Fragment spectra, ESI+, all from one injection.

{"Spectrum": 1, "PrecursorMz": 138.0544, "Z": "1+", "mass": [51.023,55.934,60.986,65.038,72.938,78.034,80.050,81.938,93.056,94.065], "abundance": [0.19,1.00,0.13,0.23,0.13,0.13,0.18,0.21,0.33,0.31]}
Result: Losses from the precursor: CO2 to 94.065, C2H4O2 to 78.034. Fragment formulas: 94.065 C6H8N+, 80.050 C5H6N+, 78.034 C5H4N+, 65.038 C5H5+, 51.023 C4H3+. Composition C7H8NO2+; not identified further. Some main peaks are unassigned, so the spectrum may be mixed. Retention 0.1 min.

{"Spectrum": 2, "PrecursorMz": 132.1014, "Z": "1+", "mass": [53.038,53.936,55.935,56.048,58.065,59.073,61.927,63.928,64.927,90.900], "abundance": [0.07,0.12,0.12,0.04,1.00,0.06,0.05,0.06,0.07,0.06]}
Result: Fragment formulas: 58.065 C3H8N+, 53.038 C4H5+. Likely formula C6H13NO2 ([M+H]+, ion C6H14NO2+). Class: Carboxylic acids and derivatives. Confidence 0.70. Retention 0.3 min.

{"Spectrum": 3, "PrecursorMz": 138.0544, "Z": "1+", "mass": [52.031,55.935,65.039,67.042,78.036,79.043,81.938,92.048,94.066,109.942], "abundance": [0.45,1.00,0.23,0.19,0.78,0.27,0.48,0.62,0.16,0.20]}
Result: Losses from the precursor: CO2 to 94.066, CH2O2 to 92.048. Peaks explained: 94.066 C6H8N+, 92.048 C6H6N+, 65.039 C5H5+. Composition C7H8NO2+; not identified further. Some main peaks are unassigned, so the spectrum may be mixed. Retention 0.1 min.

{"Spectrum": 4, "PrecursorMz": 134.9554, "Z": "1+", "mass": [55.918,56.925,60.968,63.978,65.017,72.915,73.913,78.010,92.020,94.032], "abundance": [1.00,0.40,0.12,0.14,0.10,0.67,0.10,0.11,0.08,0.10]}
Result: Likely inorganic or metal-containing ion. Confidence 0.80. Retention 0.3 min.

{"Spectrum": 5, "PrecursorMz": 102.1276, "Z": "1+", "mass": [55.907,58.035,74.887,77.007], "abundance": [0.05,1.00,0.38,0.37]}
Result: Composition C6H16N+; not identified further. Some main peaks are unassigned, so the spectrum may be mixed. Retention 0.3 min.

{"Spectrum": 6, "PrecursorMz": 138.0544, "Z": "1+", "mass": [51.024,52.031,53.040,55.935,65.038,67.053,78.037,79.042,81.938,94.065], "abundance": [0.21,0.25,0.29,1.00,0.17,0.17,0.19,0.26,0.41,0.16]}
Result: Losses from the precursor: CO2 to 94.065. Fragments: 94.065 C6H8N+, 67.053 C5H7+, 65.038 C5H5+, 53.040 C4H5+, 51.024 C4H3+. Composition C7H8NO2+; not identified further. Class: Pyridines and derivatives. Confidence 1.00. Retention 0.1 min.

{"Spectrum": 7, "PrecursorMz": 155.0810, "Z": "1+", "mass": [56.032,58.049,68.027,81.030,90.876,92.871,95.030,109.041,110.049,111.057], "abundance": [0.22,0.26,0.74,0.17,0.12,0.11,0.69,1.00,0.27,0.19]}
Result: Ion formula probably C7H11N2O2+. Some main peaks are unassigned, so the spectrum may be mixed. Retention 0.3 min.

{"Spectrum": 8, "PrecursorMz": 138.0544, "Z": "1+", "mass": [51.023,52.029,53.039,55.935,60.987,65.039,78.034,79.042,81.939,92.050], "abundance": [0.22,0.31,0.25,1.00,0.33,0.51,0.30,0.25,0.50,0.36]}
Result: Losses from the precursor: CH2O2 to 92.050, C2H4O2 to 78.034. Assigned ions: 92.050 C6H6N+, 78.034 C5H4N+, 65.039 C5H5+. Composition C7H8NO2+; not identified further. Class: Pyridines and derivatives. Confidence 1.00. Retention 0.0 min.

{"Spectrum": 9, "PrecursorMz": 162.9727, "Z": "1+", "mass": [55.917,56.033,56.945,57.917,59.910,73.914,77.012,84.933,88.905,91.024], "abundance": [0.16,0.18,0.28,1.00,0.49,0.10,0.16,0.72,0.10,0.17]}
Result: Likely inorganic or metal-containing ion. This scan alone may not settle the call. Confidence 0.78. Retention 0.3 min.

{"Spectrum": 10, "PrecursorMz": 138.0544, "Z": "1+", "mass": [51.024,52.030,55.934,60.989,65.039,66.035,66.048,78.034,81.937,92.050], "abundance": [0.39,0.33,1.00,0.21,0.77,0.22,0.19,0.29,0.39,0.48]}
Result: Losses from the precursor: CH2O2 to 92.050, C2H4O2 to 78.034. Fragment formulas: 92.050 C6H6N+, 65.039 C5H5+, 51.024 C4H3+. Composition C7H8NO2+; not identified further. Class: Pyridines and derivatives. Confidence 1.00. Retention 0.1 min.

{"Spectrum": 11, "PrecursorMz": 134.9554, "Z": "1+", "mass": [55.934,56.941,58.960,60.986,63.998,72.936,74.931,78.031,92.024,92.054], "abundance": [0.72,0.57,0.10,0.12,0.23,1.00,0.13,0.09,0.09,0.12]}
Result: Probably not a sample metabolite as such: iron adduct ion, FeC2H7OS+. Confidence 0.97. Retention 0.4 min.

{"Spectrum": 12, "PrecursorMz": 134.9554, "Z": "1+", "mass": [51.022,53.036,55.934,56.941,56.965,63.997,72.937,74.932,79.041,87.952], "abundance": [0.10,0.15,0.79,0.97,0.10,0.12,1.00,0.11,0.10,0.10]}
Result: Probably not a sample metabolite as such: iron adduct ion, FeC2H7OS+. Confidence 0.97. Retention 0.4 min.

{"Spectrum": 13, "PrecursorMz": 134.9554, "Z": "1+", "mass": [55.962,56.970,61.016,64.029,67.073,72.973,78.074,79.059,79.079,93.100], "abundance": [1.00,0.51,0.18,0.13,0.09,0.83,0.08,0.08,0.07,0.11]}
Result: Probably not a sample metabolite as such: iron adduct ion, FeC2H7OS+. This scan alone may not settle the call. Confidence 0.95. Retention 0.4 min.

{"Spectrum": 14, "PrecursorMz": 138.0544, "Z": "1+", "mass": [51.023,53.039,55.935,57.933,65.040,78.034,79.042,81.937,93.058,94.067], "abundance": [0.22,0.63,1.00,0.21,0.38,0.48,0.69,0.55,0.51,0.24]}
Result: Losses from the precursor: C2H4O2 to 78.034. Fragment formulas: 78.034 C5H4N+, 53.039 C4H5+. Composition C7H8NO2+; not identified further. Class: Pyridines and derivatives. Confidence 1.00. Retention 0.2 min.

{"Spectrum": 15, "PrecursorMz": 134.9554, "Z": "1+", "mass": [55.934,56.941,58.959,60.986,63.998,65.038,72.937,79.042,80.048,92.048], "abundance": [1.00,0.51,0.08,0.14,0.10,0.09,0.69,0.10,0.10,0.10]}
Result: Probably not a sample metabolite as such: iron adduct ion, FeC2H7OS+. Confidence 0.97. Retention 0.4 min.

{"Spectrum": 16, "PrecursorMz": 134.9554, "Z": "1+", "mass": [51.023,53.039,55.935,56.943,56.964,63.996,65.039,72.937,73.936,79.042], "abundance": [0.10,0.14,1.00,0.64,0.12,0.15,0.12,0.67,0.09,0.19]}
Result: Probably not a sample metabolite as such: iron adduct ion, FeC2H7OS+. Confidence 0.97. Retention 0.4 min.

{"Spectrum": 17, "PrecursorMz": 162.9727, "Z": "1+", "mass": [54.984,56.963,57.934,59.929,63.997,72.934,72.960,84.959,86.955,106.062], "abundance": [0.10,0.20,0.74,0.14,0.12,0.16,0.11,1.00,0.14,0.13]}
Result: Likely inorganic or metal-containing ion. Confidence 0.80. Retention 0.4 min.

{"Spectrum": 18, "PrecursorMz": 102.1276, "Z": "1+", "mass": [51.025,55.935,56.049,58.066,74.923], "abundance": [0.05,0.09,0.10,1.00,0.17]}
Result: Likely formula C6H15N ([M+H]+, ion C6H16N+). Class: Organonitrogen compounds. Confidence 0.88. Retention 0.3 min.
Structure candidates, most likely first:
- Triethylamine, CCN(CC)CC as [M+H]+, p=0.40
- trimethyl(propyl)azanium, CCC[N+](C)(C)C as [M]+, p=0.22
- N,N-dimethylbutylamine, CCCCN(C)C as [M+H]+, p=0.05
- diethyl(dimethyl)azanium, CC[N+](C)(C)CC as [M]+, p=0.04
- not listed, p=0.29

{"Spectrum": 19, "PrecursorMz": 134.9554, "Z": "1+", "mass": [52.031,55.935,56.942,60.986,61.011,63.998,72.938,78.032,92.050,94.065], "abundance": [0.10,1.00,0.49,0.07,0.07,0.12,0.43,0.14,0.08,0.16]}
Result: Probably not a sample metabolite as such: iron adduct ion, FeC2H7OS+. Confidence 0.97. Retention 0.4 min.

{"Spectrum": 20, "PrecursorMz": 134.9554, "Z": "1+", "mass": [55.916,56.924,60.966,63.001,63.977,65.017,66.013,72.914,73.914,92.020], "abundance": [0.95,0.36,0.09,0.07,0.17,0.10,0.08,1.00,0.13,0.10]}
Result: Likely inorganic or metal-containing ion. Confidence 0.80. Retention 0.3 min.

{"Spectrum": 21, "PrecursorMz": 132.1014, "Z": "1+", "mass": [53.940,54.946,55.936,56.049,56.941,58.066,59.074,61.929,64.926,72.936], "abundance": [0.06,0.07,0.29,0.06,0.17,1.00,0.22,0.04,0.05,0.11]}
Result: Main product ions: 58.066 C3H8N+, 56.049 C3H6N+. Likely formula C6H13NO2 ([M+H]+, ion C6H14NO2+). Class: Carboxylic acids and derivatives. Confidence 0.72. Retention 0.3 min.

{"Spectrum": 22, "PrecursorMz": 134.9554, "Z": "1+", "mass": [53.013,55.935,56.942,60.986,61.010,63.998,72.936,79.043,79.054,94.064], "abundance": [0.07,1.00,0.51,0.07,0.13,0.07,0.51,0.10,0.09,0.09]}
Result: Probably not a sample metabolite as such: iron adduct ion, FeC2H7OS+. Confidence 0.97. Retention 0.4 min.

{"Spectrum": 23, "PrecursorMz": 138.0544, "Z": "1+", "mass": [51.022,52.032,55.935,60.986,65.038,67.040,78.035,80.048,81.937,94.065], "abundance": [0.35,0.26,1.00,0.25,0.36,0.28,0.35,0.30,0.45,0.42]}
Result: Losses from the precursor: CO2 to 94.065, C2H4O2 to 78.035. Fragment formulas: 94.065 C6H8N+, 65.038 C5H5+. Composition C7H8NO2+; not identified further. Class: Pyridines and derivatives. Confidence 1.00. Retention 0.1 min.

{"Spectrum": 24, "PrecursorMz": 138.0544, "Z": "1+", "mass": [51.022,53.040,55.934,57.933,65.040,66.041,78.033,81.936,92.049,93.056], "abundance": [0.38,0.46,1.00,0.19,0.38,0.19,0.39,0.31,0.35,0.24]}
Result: Losses from the precursor: CH2O2 to 92.049, C2H4O2 to 78.033. Peaks explained: 78.033 C5H4N+, 65.040 C5H5+, 53.040 C4H5+, 51.022 C4H3+. Composition C7H8NO2+; not identified further. Class: Pyridines and derivatives. Confidence 1.00. Retention 0.1 min.

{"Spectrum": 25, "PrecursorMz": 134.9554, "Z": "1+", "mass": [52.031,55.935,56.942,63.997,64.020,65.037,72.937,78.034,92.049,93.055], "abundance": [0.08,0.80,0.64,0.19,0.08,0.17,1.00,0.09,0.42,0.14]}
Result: Probably not a sample metabolite as such: iron adduct ion, FeC2H7OS+. Confidence 0.97. Retention 0.4 min.

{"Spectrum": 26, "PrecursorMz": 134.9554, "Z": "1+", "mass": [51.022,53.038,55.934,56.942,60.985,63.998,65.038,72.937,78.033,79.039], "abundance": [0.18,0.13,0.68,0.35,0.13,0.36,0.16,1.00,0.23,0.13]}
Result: Probably not a sample metabolite as such: iron adduct ion, FeC2H7OS+. Confidence 0.97. Retention 0.4 min.

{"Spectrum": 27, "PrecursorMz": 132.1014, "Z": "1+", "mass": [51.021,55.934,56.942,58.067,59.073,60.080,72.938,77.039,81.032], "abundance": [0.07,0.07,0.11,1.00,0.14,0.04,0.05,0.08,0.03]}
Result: Fragments: 58.067 C3H8N+, 51.021 C4H3+. Likely formula C6H13NO2 ([M+H]+, ion C6H14NO2+). Class: Carboxylic acids and derivatives. Confidence 0.72. Retention 0.1 min.

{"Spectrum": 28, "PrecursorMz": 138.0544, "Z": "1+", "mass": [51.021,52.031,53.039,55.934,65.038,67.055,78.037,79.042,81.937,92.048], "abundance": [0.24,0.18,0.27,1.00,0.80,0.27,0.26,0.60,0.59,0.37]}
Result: Peaks explained: 67.055 C5H7+, 65.038 C5H5+, 53.039 C4H5+. Composition C7H8NO2+; not identified further. Retention 0.1 min.

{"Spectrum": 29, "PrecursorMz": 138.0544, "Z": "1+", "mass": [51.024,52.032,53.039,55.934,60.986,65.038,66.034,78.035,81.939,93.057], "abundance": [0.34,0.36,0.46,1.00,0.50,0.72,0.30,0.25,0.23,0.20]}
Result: Peaks explained: 78.035 C5H4N+, 66.034 C4H4N+, 65.038 C5H5+, 53.039 C4H5+, 51.024 C4H3+. Composition C7H8NO2+; not identified further. Class: Pyridines and derivatives. Confidence 1.00. Retention 0.2 min.

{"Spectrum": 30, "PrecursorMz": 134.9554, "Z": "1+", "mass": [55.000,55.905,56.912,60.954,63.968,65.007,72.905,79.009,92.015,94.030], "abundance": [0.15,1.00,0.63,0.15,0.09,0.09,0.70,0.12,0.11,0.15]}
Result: Probably not a sample metabolite as such: iron adduct ion, FeC2H7OS+. This scan alone may not settle the call. Confidence 0.95. Retention 0.4 min.

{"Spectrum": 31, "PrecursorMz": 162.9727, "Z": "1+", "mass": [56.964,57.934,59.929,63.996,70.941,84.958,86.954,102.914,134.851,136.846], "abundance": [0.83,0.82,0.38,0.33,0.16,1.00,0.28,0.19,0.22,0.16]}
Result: Likely inorganic or metal-containing ion. Confidence 0.80. Retention 0.4 min.

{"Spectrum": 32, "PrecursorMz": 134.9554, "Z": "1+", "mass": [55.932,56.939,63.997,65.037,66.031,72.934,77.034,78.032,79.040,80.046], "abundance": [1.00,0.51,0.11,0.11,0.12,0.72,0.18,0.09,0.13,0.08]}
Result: Probably not a sample metabolite as such: iron adduct ion, FeC2H7OS+. This scan alone may not settle the call. Confidence 0.95. Retention 0.5 min.

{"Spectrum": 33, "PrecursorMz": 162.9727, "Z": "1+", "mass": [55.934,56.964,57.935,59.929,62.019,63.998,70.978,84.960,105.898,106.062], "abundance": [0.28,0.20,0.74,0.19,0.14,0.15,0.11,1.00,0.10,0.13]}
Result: Likely inorganic or metal-containing ion. Confidence 0.80. Retention 0.4 min.

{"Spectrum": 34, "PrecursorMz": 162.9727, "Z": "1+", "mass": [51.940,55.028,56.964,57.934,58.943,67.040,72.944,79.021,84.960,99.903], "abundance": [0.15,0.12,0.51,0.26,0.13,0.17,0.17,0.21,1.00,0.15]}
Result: Likely inorganic or metal-containing ion. This scan alone may not settle the call. Confidence 0.78. Retention 0.4 min.

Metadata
Source given for the study: Marine sponges, algae and tunicates
Study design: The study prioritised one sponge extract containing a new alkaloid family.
Extract: n-BuOH partition of EtOH extract
Method: UPLC-QTOF MS/MS, Agilent 6545
Material: marine sponge n-BuOH extract
Data set: Marine Specimens Lab
MassIVE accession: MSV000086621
